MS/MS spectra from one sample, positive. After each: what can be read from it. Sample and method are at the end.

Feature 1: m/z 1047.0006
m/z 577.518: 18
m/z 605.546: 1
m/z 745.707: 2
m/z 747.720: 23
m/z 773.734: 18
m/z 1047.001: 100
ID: C67H132NO6+; most likely C67H128O6 as [M+NH4]+. No structure assigned. (p = 0.81). Retention 757 s.
Annotated peaks: 1047.001: precursor; 747.720: C49H95O4+; 745.707: C49H93O4+; 577.518: C37H69O4+

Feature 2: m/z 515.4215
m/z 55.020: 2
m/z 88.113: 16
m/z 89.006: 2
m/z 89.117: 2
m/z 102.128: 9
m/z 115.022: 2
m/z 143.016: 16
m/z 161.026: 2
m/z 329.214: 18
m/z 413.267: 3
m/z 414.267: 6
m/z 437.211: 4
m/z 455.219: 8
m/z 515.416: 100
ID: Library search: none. No confident formula. Small ions: 102.128 C6H16N+, 88.113 C5H14N+. Retention 801 s.

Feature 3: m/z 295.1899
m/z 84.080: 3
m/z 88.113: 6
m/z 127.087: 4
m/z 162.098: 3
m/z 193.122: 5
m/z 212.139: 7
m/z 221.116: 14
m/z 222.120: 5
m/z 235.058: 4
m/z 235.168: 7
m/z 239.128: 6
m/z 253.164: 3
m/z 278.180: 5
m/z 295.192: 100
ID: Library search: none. No confident formula. Precursor loses C4H8 to 239.128. Small ions: 84.080 C5H10N+. Often a marker: 84.080 (lysine or pipecolate immonium); isomers are possible. Retention 978 s.

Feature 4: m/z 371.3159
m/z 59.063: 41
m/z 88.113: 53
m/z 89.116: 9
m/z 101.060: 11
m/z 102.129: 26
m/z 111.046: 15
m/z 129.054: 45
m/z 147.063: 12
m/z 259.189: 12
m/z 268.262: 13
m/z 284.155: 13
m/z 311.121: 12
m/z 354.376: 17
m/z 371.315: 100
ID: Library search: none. No confident formula. Small ions: 102.129 C6H16N+, 88.113 C5H14N+. Retention 1039 s.

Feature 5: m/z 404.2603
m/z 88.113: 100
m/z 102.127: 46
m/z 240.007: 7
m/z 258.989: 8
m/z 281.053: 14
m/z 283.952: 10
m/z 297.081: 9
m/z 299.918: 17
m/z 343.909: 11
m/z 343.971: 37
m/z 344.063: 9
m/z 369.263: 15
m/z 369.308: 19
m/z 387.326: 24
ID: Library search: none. No confident formula. Small ions: 102.127 C6H16N+, 88.113 C5H14N+. Retention 959 s.

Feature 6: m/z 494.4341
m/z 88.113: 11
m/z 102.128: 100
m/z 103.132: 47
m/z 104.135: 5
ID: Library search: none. No confident formula. Small ions: 102.128 C6H16N+, 88.113 C5H14N+. Retention 913 s.

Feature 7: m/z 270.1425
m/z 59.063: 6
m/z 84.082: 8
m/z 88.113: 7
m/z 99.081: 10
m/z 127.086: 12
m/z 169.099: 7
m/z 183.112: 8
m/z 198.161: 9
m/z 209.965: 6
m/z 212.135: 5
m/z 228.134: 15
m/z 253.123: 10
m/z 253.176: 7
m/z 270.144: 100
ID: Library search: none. No confident formula. Precursor loses C2H2O to 228.134. Small ions: 84.082 C5H10N+. Often a marker: 84.082 (lysine or pipecolate immonium); isomers are possible. Retention 1176 s.

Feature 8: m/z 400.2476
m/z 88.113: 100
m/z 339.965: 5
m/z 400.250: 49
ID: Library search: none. Ranked ion formulas (unconfirmed): C24H34NO4+ (score 0.42, explains 47%). Small ions: 88.113 C5H14N+. Retention 772 s.

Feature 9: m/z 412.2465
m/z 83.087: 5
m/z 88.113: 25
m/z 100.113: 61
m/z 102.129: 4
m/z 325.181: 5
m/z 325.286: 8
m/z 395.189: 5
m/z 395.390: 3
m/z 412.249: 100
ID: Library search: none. Ranked ion formulas (unconfirmed): C25H34NO4+ (score 0.37, explains 46%); C18H39NO7P+ (score 0.10, explains 50%). Small ions: 102.129 C6H16N+, 100.113 C6H14N+, 88.113 C5H14N+. Retention 1075 s.

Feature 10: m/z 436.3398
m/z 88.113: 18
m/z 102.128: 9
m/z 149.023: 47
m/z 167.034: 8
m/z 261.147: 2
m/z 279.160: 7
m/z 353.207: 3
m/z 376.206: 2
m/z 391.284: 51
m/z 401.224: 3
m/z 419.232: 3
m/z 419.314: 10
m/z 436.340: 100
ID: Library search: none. No confident formula. Precursor loses NH3 to 419.314, C2H7N to 391.284. Small ions: 102.128 C6H16N+, 88.113 C5H14N+. Retention 747 s.

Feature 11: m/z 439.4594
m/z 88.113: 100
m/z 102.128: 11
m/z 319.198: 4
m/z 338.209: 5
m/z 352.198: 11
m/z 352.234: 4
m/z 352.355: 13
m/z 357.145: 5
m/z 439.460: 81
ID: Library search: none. No confident formula. Small ions: 102.128 C6H16N+, 88.113 C5H14N+. Retention 862 s.

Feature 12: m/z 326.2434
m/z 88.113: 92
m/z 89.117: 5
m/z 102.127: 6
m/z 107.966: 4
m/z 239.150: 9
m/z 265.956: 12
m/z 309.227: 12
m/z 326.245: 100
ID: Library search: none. Ranked ion formulas (unconfirmed): C17H32N3O3+ (score 0.09, explains 34%). Small ions: 102.127 C6H16N+, 88.113 C5H14N+. Retention 866 s.

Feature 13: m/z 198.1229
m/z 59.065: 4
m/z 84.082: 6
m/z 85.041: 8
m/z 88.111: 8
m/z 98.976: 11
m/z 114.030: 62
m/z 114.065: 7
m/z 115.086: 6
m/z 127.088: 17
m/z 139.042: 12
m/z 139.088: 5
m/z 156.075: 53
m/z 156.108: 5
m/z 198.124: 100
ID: Ion formula probably C9H16N3O2+. This spectrum alone may not be enough to confirm it. Retention 1101 s.

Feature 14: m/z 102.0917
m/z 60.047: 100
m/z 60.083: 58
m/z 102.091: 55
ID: Ion formula probably C5H12NO+. Retention 1165 s.

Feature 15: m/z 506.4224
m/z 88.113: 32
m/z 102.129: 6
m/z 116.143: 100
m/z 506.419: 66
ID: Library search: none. Ranked ion formulas (unconfirmed): C31H56NO4+ (score 0.29, explains 81%). Small ions: 116.143 C7H18N+, 88.113 C5H14N+. Retention 935 s.

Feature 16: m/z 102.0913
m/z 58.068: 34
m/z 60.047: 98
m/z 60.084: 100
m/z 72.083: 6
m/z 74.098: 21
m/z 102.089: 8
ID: Ion formula probably C5H12NO+. Much of the strong signal is not assigned to this ion. Retention 744 s.

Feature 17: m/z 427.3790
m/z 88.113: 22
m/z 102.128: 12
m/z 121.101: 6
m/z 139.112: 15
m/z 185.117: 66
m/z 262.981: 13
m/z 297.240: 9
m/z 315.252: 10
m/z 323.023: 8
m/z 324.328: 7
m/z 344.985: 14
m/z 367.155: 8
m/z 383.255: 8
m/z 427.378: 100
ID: C26H51O4+; most likely C26H50O4 as [M+H]+. No structure assigned. Retention 874 s.

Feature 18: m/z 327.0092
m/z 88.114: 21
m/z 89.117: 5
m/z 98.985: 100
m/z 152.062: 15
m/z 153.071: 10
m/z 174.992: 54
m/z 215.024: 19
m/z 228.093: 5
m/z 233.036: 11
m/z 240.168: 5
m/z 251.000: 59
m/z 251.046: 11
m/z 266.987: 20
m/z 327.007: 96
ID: C9H19Cl3O4P+; most likely C9H18Cl3O4P as [M+H]+. No structure assigned. Retention 902 s.

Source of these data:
Organism: Rattus norvegicus
Study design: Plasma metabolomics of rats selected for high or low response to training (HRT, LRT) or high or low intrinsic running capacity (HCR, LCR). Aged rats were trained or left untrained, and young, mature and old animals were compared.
Sample metadata: material: plasma; strain: high responder to training (HRT); time: 106 week of age; sex: Female; method: RP LC-QTOF; treatment: 8 weeks exercise training
Title: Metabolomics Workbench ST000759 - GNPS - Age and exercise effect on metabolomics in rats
